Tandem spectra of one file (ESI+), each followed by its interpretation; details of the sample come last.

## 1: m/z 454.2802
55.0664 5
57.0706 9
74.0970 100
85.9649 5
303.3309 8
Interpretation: Candidate ion formulas, none certain: C24H40NO7+, score 0.27. Low-mass fragments fit 74.0970 C4H12N+. RT 7.5 min.

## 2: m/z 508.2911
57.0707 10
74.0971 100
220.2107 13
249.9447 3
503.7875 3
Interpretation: Best ion formula, uncertain: C27H42NO8+. RT 7.5 min.
Annotated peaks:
m/z 74.0971 C4H12N+
m/z 57.0707 C4H9+

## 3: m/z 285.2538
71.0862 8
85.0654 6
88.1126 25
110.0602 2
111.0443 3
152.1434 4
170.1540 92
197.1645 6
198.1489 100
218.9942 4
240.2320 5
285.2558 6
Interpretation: Tentatively N,N'-dipentylhexanediamide, CCCCCNC(=O)CCCCC(=O)NCCCCC (C16H32N2O2, [M+H]+). Likely class: Fatty Acyls. RT 7.5 min.
Possible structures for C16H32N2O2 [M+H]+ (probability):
N,N'-dipentylhexanediamide, CCCCCNC(=O)CCCCC(=O)NCCCCC 0.59
N,N'-bis(3-methylbutyl)hexanediamide, CC(C)CCNC(=O)CCCCC(=O)NCCC(C)C 0.06
not listed 0.35
Annotated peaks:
m/z 285.2558 precursor
m/z 240.2320 C15H30NO+
m/z 198.1489 C11H20NO2+
m/z 197.1645 C11H21N2O+
m/z 170.1540 C10H20NO+
m/z 88.1126 C5H14N+
m/z 85.0654 C5H9O+
m/z 71.0862 C5H11+

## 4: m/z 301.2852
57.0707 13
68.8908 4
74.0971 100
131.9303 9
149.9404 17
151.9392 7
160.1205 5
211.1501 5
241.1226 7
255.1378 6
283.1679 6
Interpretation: Best ion formula, uncertain: C17H37N2O2+. A better scan would help confirm this. RT 7.5 min.
Annotated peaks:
m/z 74.0971 C4H12N+
m/z 57.0707 C4H9+

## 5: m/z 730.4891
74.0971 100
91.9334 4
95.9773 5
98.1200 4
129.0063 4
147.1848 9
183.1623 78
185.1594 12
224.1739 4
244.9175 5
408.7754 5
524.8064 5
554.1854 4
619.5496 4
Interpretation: Candidate ion formulas, none certain: C42H68NO9+, score 0.47. Low-mass fragments fit 74.0971 C4H12N+. RT 7.6 min.

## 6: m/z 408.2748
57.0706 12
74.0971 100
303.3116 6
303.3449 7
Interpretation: Best ion formula, uncertain: C23H38NO5+. A better scan would help confirm this. RT 7.6 min.
Annotated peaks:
m/z 74.0971 C4H12N+
m/z 57.0706 C4H9+

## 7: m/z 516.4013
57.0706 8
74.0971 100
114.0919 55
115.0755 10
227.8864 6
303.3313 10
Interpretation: Candidate ion formulas, none certain: C27H54N3O6+, score 0.39. Low-mass fragments fit 115.0755 C6H11O2+, 114.0919 C6H12NO+, 74.0971 C4H12N+. RT 7.6 min.

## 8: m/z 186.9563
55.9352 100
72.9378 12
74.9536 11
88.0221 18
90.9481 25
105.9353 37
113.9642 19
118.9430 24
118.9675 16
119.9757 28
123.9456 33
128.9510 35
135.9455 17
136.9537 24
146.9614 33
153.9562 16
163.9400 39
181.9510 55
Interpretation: Reads as inorganic or metal-containing ion. RT 7.6 min.

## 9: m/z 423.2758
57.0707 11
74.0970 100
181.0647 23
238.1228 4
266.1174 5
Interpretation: Candidate ion formulas, none certain: C25H35N4O2+, score 0.76. The first would be C25H34N4O2 as [M+H]+. If C25H35N4O2+: assigned ions: 266.1174 C17H16NO2+, 238.1228 C16H16NO+, 181.0647 C13H9O+, 74.0970 C4H12N+, 57.0707 C4H9+. RT 7.6 min.

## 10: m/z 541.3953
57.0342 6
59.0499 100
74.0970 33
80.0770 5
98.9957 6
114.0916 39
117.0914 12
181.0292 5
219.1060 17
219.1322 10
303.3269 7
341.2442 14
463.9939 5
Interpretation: Ion formula C27H57O10+; adduct and structure open. A better scan would help confirm this. Some main peaks are unassigned, so the spectrum may be mixed. RT 7.7 min.

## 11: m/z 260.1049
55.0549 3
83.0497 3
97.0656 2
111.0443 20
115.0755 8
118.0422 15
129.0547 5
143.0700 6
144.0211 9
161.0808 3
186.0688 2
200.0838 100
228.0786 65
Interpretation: Candidate ion formulas, none certain: C11H19NO4P+, score 0.58. Precursor loses CH4O to 228.0786, C2H4O2 to 200.0838. Low-mass fragments fit 129.0547 C6H9O3+, 115.0755 C6H11O2+, 111.0443 C6H7O2+. RT 7.7 min.

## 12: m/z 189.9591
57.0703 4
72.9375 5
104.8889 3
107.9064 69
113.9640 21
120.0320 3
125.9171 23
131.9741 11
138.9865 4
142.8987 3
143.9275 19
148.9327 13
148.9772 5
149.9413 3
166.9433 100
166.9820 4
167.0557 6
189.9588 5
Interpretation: Reads as inorganic or metal-containing ion. RT 7.7 min.

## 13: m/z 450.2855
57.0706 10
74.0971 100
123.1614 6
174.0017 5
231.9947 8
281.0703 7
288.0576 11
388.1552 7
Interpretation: Candidate ion formulas, none certain: C25H40NO6+, score 0.19. Low-mass fragments fit 74.0971 C4H12N+. RT 7.7 min.

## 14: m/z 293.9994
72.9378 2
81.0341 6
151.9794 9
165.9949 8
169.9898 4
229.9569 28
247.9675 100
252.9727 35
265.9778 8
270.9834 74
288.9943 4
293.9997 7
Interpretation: Reads as inorganic or metal-containing ion. RT 7.7 min.

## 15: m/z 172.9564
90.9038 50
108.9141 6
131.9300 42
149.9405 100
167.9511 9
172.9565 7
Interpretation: Reads as inorganic or metal-containing ion. RT 7.7 min.

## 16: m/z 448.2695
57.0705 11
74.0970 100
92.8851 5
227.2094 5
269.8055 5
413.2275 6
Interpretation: Candidate ion formulas, none certain: C25H38NO6+, score 0.55. If C25H38NO6+: main product ions: 74.0970 C4H12N+, 57.0705 C4H9+. RT 7.8 min.

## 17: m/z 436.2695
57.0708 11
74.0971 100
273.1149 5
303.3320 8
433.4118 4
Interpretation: Best ion formula, uncertain: C24H38NO6+. A better scan would help confirm this. RT 7.8 min.
Annotated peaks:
m/z 74.0971 C4H12N+
m/z 57.0708 C4H9+

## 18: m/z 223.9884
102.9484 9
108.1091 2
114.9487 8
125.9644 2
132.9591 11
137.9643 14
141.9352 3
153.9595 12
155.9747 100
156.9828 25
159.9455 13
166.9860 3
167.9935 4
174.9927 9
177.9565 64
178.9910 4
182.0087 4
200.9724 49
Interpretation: Reads as inorganic or metal-containing ion. RT 7.8 min.

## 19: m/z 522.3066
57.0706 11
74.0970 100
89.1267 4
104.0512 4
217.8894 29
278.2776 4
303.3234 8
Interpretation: Tentatively CCC(C)NC(Cc1ccc(OC(=O)C(C)(C)C)c(OC(=O)C(C)(C)C)c1)(OC(=O)C(C)(C)C)C(=O)O or a related isomer (C28H43NO8, [M+H]+). A better scan would help confirm this. RT 7.8 min.
Possible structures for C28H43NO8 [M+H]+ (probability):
CCC(C)NC(Cc1ccc(OC(=O)C(C)(C)C)c(OC(=O)C(C)(C)C)c1)(OC(=O)C(C)(C)C)C(=O)O 0.13
CCC(C)NC(Cc1ccc(OC(=O)C(C)(C)C)c(OC(=O)C(C)(C)C)c1)(OC(=O)C(C)CC)C(=O)O 0.03
not listed 0.84
Annotated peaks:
m/z 74.0970 C4H12N+
m/z 57.0706 C4H9+

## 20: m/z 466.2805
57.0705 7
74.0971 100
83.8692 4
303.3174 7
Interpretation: Best ion formula, uncertain: C25H40NO7+. This ion alone may not settle the call. RT 7.8 min.
Annotated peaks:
m/z 74.0971 C4H12N+
m/z 57.0705 C4H9+

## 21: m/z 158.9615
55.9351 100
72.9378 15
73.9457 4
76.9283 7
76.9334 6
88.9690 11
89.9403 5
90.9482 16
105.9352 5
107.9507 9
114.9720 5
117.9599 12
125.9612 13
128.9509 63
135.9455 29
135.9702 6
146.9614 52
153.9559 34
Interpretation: Reads as inorganic or metal-containing ion. RT 7.9 min.

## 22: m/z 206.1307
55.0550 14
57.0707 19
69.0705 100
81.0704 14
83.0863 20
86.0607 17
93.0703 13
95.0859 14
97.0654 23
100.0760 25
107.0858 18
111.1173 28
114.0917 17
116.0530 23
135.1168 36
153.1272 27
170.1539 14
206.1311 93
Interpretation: Precursor loses HCl to 170.1539. Low-mass fragments fit 170.1539 C10H20NO+, 135.1168 C10H15+, 114.0917 C6H12NO+, 111.1173 C8H15+, 107.0858 C8H11+, 100.0760 C5H10NO+, 97.0654 C6H9O+, 95.0859 C7H11+, 93.0703 C7H9+, 86.0607 C4H8NO+, 81.0704 C6H9+, 69.0705 C5H9+. RT 7.9 min.

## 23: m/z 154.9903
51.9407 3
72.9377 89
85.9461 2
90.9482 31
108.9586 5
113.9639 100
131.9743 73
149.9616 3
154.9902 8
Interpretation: Reads as inorganic or metal-containing ion. RT 7.9 min.

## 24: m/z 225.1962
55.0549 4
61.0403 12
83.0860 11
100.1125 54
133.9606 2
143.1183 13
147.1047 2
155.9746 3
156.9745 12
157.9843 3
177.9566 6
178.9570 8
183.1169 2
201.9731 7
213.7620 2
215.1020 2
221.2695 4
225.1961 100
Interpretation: Likely Dicyclohexylurea, O=C(NC1CCCCC1)NC1CCCCC1 (C13H24N2O, [M+H]+). Likely class: Organic carbonic acids and derivatives. A better scan would help confirm this. RT 7.9 min.
Possible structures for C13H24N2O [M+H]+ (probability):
Dicyclohexylurea, O=C(NC1CCCCC1)NC1CCCCC1 0.79
not listed 0.21
Annotated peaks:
m/z 225.1961 precursor
m/z 143.1183 C7H15N2O+ (*NC(=O)NC1CCCCC1)
m/z 100.1125 C6H14N+ (*NC1CCCCC1)
m/z 83.0860 C6H11+ (*C1CCCCC1)
m/z 55.0549 C4H7+

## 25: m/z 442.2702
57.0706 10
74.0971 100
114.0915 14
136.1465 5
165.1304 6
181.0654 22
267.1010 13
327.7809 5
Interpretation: Candidate ion formulas, none certain: C25H36N3O4+, score 0.77. The first would be C25H35N3O4 as [M+H]+. If C25H36N3O4+: fragment formulas: 181.0654 C13H9O+, 114.0915 C6H12NO+, 74.0971 C4H12N+, 57.0706 C4H9+. RT 7.9 min.

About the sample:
Source given for the study: environmental samples
Instrument: Q Exactive
Setting: shipboard incubation experiment
Material: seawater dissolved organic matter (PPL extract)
Method: LC-MS/MS positive mode, Q Exactive
Project: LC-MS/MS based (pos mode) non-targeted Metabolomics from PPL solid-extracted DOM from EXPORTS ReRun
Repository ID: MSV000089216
